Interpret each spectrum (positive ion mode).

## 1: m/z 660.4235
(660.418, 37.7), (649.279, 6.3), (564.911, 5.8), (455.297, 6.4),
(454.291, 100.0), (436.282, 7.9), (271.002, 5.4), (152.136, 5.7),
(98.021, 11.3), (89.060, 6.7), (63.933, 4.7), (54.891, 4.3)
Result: Likely formula C39H59NO6 ([M+Na]+, ion C39H59NNaO6+). This ion alone may not settle the call. Confidence 0.74. tR 7.8 min.
Peaks:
  98.021: C2H5NNaO2+
  436.282: C26H39NNaO3+
  454.291: C26H41NNaO4+
  660.418: precursor

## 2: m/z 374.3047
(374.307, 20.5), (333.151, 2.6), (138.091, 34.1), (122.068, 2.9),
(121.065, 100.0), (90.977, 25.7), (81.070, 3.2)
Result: Likely formula C24H39NO2 ([M+H]+, ion C24H40NO2+). Confidence 0.94. tR 7.3 min.
Peaks:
  121.065: C8H9O+
  138.091: C8H12NO+
  374.307: precursor

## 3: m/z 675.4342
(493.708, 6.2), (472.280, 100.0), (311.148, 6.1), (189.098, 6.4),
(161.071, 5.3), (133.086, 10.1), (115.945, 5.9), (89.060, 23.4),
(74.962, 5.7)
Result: Low-mass fragments fit 133.086 C6H13O3+, 89.060 C4H9O2+. Often a marker: 89.060 (polyethylene glycol unit); isomers are possible. No confident formula. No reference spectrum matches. tR 7.7 min.

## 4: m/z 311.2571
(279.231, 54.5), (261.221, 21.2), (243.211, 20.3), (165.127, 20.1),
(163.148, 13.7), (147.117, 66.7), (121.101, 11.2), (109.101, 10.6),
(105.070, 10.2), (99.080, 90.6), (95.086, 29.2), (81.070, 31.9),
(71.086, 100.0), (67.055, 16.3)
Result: A weak lead: FA 18:2;O methyl ester, C19H34O3, [M+H]+. Confidence 0.64. tR 7.6 min.
Peaks:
  67.055: C5H7+
  71.086: C5H11+
  81.070: C6H9+
  95.086: C7H11+
  99.080: C6H11O+
  105.070: C8H9+
  109.101: C8H13+
  121.101: C9H13+
  147.117: C11H15+
  163.148: C12H19+
  165.127: C11H17O+
  243.211: C18H27+ (CH8O3 lost)
  261.221: C18H29O+ (CH6O2 lost)
  279.231: C18H31O2+ (CH4O lost)

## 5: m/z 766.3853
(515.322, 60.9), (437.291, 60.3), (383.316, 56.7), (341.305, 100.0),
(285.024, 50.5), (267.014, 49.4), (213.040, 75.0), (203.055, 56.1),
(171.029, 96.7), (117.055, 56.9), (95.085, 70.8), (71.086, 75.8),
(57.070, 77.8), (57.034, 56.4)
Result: Low-mass fragments fit 171.029 C7H7O5+, 117.055 C5H9O3+, 95.085 C7H11+, 71.086 C5H11+, 57.070 C4H9+, 57.034 C3H5O+. No confident formula. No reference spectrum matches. tR 7.8 min.

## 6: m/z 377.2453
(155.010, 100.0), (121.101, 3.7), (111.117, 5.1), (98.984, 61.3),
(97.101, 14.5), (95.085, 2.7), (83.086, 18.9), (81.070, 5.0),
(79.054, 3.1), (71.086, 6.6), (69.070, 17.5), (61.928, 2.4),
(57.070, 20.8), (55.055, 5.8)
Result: Low-mass fragments fit 111.117 C8H15+, 97.101 C7H13+, 83.086 C6H11+, 81.070 C6H9+, 71.086 C5H11+, 69.070 C5H9+, 57.070 C4H9+, 55.055 C4H7+. Candidate ion formulas, none certain: C19H38O5P+ (97% of fragment height). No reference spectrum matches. tR 7.5 min.

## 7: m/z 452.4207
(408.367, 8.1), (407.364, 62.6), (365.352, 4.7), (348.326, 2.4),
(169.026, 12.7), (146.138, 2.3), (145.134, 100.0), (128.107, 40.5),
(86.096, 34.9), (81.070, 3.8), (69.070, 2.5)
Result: Ion formula probably C27H54N3O2+. Confidence 0.67. tR 7.1 min.
Peaks:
  86.096: C5H12N+
  128.107: C7H14NO+
  145.134: C7H17N2O+
  365.352: C23H45N2O+ (C4H9NO lost)
  407.364: C25H47N2O2+ (C2H7N lost)

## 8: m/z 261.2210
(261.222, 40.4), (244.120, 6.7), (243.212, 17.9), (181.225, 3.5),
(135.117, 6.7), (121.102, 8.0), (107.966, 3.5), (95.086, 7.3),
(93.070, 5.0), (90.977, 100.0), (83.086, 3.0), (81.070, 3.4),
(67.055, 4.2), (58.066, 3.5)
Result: Ion formula C18H29O+; adduct and structure open. Much of the strong signal is not assigned to this ion. tR 7.4 min.

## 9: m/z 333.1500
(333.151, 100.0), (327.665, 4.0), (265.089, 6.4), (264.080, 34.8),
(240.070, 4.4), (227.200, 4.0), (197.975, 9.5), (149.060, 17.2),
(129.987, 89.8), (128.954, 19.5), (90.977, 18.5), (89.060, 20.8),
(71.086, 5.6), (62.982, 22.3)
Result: Low-mass fragments fit 89.060 C4H9O2+, 71.086 C5H11+. Often a marker: 89.060 (polyethylene glycol unit); isomers are possible. No confident formula. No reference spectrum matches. tR 7.4 min.

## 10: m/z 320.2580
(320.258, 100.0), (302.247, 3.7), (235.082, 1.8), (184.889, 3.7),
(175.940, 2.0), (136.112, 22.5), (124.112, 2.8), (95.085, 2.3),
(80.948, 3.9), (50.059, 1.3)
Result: Ion formula C20H34NO2+; adduct and structure open. Confidence 1.00. tR 7.3 min.
Structure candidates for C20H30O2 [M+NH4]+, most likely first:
  Methyltestosterone, CC12CCC(=O)C=C1CCC1C2CCC2(C)C1CCC2(C)O 0.30
  other 0.70
Peaks:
  95.085: C7H11+
  124.112: C8H14N+
  136.112: C9H14N+
  302.247: C20H32NO+ (H2O lost)
  320.258: precursor

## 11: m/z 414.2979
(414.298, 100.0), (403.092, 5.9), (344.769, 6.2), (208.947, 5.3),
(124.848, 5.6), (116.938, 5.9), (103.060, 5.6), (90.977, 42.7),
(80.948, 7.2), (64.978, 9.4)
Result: Ion formula probably C24H41NNaO3+. This ion alone may not settle the call. tR 7.9 min.

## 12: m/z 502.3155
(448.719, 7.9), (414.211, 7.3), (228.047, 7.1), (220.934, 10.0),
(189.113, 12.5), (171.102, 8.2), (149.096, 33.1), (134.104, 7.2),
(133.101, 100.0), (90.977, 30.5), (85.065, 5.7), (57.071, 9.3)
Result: [M+NH4]+ of C29H40O6, probably CCCc1ccc(C2OC(C(O)CO)C3OC(c4ccc(CCC)cc4)OC(CCC)C3O2)cc1. Confidence 0.78. tR 7.3 min.
Structure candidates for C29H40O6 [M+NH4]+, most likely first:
  CCCc1ccc(C2OC(C(O)CO)C3OC(c4ccc(CCC)cc4)OC(CCC)C3O2)cc1 0.78
  other 0.22
Peaks:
  57.071: C4H9+
  85.065: C5H9O+
  133.101: C10H13+
  149.096: C10H13O+
  171.102: C9H15O3+
  189.113: C9H17O4+

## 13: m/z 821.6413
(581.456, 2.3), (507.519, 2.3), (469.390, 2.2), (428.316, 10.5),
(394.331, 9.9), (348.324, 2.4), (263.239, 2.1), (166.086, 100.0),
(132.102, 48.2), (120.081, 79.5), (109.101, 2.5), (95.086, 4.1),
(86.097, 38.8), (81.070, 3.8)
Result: Low-mass fragments fit 132.102 C6H14NO2+, 120.081 C8H10N+, 86.097 C5H12N+. Often a marker: 120.081 (phenylalanine immonium), 86.097 (leucine or isoleucine immonium); isomers are possible. No confident formula. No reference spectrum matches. tR 7.8 min.

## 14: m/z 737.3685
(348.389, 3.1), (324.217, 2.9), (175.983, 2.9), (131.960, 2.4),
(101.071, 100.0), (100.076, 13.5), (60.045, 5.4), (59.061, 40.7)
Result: Low-mass fragments fit 101.071 C4H9N2O+, 100.076 C5H10NO+, 60.045 C2H6NO+, 59.061 C2H7N2+. Candidate ion formulas, none certain: C33H57N2O16+ (89% of fragment height). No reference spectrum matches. tR 7.9 min.

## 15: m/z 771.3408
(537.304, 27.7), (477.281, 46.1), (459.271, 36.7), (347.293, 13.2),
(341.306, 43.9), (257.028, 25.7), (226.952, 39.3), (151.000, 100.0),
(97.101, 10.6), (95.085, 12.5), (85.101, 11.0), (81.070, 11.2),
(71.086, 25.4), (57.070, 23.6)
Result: Low-mass fragments fit 97.101 C7H13+, 95.085 C7H11+, 85.101 C6H13+, 81.070 C6H9+, 71.086 C5H11+, 57.070 C4H9+. No confident formula. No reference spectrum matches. tR 7.8 min.

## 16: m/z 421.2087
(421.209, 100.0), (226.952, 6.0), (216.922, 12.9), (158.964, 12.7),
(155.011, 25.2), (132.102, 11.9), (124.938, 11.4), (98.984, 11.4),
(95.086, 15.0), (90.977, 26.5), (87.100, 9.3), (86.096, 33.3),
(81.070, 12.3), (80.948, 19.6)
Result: Low-mass fragments fit 132.102 C6H14NO2+, 95.086 C7H11+, 86.096 C5H12N+, 81.070 C6H9+. Often a marker: 86.096 (leucine or isoleucine immonium); isomers are possible. No confident formula. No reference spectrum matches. tR 7.7 min.

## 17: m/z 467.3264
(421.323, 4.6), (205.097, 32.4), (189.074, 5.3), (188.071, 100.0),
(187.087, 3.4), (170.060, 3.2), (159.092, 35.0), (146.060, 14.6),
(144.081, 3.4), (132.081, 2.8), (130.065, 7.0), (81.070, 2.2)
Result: A weak lead: FA 18:2 amide of tryptophan, C29H42N2O3, [M+H]+. Confidence 0.70. tR 7.5 min.
Peaks:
  130.065: C9H8N+
  146.060: C9H8NO+
  159.092: C10H11N2+
  188.071: C11H10NO2+
  205.097: C11H13N2O2+
  421.323: C28H41N2O+ (CH2O2 lost)

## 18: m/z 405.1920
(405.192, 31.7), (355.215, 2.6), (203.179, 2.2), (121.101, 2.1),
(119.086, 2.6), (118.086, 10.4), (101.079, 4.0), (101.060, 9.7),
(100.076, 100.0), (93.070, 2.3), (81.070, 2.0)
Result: Candidate ion formulas, none certain: C23H25N4O3+ (77% of fragment height). Top candidate: [M+H]+ of C23H24N4O3. If C23H25N4O3+: main product ions: 118.086 C5H12NO2+, 101.060 C5H9O2+, 100.076 C5H10NO+. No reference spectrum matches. tR 7.1 min.

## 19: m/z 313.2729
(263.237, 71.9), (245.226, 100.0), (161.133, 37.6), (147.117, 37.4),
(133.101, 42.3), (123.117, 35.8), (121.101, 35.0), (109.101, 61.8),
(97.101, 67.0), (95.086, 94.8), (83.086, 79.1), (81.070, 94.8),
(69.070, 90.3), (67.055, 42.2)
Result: A weak lead: FA 18:1;O methyl ester, C19H36O3, [M+H]+. Confidence 0.82. tR 7.4 min.
Peaks:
  67.055: C5H7+
  69.070: C5H9+
  81.070: C6H9+
  83.086: C6H11+
  95.086: C7H11+
  97.101: C7H13+
  109.101: C8H13+
  121.101: C9H13+
  123.117: C9H15+
  133.101: C10H13+
  147.117: C11H15+
  161.133: C12H17+
  245.226: C18H29+ (CH8O3 lost)
  263.237: C18H31O+ (CH6O2 lost)

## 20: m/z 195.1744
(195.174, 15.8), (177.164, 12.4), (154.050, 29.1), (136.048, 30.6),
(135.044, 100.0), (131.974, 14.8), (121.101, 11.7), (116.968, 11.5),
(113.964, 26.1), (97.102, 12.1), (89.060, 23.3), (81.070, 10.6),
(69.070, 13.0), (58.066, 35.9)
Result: Ion formula C13H23O+; adduct and structure open. Much of the strong signal is not assigned to this ion. tR 6.9 min.

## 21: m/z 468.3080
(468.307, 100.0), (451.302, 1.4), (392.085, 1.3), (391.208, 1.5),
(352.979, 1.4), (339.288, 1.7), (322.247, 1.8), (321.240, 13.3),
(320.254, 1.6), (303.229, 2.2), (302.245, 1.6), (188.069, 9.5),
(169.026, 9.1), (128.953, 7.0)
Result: Likely formula C27H43NO4 ([M+Na]+, ion C27H43NNaO4+). This ion alone may not settle the call. Confidence 0.86. tR 7.1 min.
Peaks:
  169.026: C9H6NaO2+
  188.069: C9H11NNaO2+
  302.245: C18H33NNaO+
  303.229: C18H32NaO2+
  321.240: C18H34NaO3+
  468.307: precursor

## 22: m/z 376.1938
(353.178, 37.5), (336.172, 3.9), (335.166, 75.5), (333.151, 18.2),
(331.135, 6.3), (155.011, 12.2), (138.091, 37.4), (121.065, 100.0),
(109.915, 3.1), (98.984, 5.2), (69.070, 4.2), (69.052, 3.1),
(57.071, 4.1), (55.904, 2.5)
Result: Low-mass fragments fit 138.091 C8H12NO+, 121.065 C8H9O+. No confident formula. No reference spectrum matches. tR 7.8 min.

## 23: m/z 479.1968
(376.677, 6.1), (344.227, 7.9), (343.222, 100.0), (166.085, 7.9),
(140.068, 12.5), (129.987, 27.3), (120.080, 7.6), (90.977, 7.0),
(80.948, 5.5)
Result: No confident formula. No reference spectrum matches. tR 7.1 min.

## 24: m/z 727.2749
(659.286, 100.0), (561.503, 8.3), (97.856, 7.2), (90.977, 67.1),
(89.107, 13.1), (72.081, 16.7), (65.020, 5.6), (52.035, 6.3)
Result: Low-mass fragments fit 89.107 C4H13N2+, 72.081 C4H10N+. No confident formula. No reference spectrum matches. tR 7.9 min.

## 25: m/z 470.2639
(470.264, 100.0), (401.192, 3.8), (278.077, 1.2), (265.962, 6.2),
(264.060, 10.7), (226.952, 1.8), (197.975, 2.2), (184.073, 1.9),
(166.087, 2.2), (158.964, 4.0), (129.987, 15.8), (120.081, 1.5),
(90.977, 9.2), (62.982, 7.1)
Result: Low-mass fragments fit 166.087 C9H12NO2+, 120.081 C8H10N+. No confident formula. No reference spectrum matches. tR 7.4 min.

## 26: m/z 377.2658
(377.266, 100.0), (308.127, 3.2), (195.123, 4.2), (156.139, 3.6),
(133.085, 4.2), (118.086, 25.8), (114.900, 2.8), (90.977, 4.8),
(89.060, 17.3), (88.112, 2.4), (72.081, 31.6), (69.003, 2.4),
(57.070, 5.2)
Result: Low-mass fragments fit 118.086 C5H12NO2+, 89.060 C4H9O2+, 88.112 C5H14N+, 72.081 C4H10N+, 57.070 C4H9+. Often a marker: 89.060 (polyethylene glycol unit); isomers are possible. Candidate ion formulas, none certain: C18H37N2O6+ (65% of fragment height). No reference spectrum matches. tR 7.3 min.

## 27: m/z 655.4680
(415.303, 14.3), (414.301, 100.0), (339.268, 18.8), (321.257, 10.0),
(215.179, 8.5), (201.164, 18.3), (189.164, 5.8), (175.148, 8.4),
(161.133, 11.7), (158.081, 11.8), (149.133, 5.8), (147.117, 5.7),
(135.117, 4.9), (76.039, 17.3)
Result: Likely formula C39H59NO6 ([M+NH4]+, ion C39H63N2O6+). Confidence 0.79. tR 7.8 min.
Structure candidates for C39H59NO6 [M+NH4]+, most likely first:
  CC(C)Cc1ccc(C(C)C(=O)OC2CCC3(C)C(C2)CC(O)C2C3CCC3(C)C(C(C)CCC(=O)NCC(=O)O)CCC23)cc1 (in silico) 0.10
  CC(C)Cc1ccc(C(C)C(=O)OC2CC3CC(O)CCC3(C)C3CCC4(C)C(C(C)CCC(=O)NCC(=O)O)CCC4C23)cc1 (in silico) 0.04
  other 0.86
Peaks:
  76.039: C2H6NO2+
  135.117: C10H15+
  147.117: C11H15+
  149.133: C11H17+
  158.081: C7H12NO3+
  161.133: C12H17+
  175.148: C13H19+
  189.164: C14H21+
  201.164: C15H21+
  215.179: C16H23+
  321.257: C24H33+
  339.268: C24H35O+
  414.301: C26H40NO3+

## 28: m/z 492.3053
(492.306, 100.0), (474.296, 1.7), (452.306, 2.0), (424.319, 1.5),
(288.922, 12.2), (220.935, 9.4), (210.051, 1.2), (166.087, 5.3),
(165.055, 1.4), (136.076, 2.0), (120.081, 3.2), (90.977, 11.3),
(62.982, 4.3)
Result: Mass differences fit H2O to 474.296. Low-mass fragments fit 136.076 C8H10NO+, 120.081 C8H10N+. Often a marker: 136.076 (tyrosine immonium), 120.081 (phenylalanine immonium); isomers are possible. No confident formula. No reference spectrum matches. tR 7.0 min.

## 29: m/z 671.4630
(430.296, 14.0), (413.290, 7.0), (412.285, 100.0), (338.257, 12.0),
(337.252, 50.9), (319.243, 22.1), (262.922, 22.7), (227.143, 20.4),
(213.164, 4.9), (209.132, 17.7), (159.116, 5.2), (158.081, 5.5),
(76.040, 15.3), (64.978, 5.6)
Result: Low-mass fragments fit 159.116 C12H15+, 158.081 C7H12NO3+, 76.040 C2H6NO2+. Candidate ion formulas, none certain: C39H63N2O7+ (81% of fragment height). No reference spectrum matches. tR 7.1 min.

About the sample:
Species: Homo sapiens
MS platform: Q Exactive
Preparation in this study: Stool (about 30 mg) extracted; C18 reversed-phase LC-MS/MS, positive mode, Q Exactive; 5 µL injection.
Sample: clinical group: inflammatory bowel disease; material: feces; method: C18 reversed-phase, positive mode, Q Exactive
Project: SEED - Hyperbaric
